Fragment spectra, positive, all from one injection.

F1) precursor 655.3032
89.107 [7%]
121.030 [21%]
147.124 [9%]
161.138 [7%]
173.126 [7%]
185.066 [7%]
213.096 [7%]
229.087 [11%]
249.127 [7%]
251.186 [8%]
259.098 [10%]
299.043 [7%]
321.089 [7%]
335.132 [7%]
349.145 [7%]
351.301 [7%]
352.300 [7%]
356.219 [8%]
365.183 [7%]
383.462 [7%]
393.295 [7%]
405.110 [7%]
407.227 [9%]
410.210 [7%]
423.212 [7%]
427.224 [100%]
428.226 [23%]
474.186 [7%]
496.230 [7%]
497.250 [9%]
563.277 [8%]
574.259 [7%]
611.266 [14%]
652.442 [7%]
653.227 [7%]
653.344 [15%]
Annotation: Small ions: 147.124 C5H15N4O+, 89.107 C4H13N2+. Eluted at 9.8 min.

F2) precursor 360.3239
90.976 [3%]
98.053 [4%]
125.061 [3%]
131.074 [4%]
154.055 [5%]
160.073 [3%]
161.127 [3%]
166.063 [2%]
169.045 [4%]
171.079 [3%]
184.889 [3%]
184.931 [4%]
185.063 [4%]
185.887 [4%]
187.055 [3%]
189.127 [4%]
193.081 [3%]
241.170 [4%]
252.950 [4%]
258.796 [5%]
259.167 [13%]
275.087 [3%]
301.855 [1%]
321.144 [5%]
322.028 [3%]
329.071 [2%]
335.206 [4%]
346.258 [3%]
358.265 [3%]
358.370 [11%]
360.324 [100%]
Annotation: The ion is C22H43NNaO+. Another ion of the same compound would help confirm this. Eluted at 11.2 min.

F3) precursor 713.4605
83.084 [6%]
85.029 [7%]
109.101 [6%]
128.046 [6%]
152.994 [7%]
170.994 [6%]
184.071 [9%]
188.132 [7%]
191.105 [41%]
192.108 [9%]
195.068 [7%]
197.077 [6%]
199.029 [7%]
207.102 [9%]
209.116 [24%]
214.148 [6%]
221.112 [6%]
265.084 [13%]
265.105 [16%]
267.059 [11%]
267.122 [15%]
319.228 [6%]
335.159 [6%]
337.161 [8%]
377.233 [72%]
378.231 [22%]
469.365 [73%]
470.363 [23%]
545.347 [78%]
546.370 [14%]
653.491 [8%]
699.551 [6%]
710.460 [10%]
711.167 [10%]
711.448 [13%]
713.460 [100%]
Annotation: Small ions: 109.101 C8H13+, 85.029 C4H5O2+. Eluted at 12.4 min.

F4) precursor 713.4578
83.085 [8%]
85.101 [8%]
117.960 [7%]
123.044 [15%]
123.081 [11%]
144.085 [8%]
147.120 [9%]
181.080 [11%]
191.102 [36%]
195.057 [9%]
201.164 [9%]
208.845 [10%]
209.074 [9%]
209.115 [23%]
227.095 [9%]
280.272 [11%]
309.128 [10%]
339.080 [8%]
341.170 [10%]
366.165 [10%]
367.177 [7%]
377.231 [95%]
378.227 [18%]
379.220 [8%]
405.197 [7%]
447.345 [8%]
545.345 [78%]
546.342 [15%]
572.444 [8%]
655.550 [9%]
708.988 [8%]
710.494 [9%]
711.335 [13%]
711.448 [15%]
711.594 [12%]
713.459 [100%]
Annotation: Small ions: 123.081 C8H11O+, 85.101 C6H13+. Eluted at 13.4 min.

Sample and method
Organism or sample type: Citrus sinensis
Mass spectrometer: maXis 4G
Preparation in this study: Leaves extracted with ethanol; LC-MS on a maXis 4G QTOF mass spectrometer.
Run details: method: maXis 4G LC-MS; extract: ethanol; material: leaf
Study: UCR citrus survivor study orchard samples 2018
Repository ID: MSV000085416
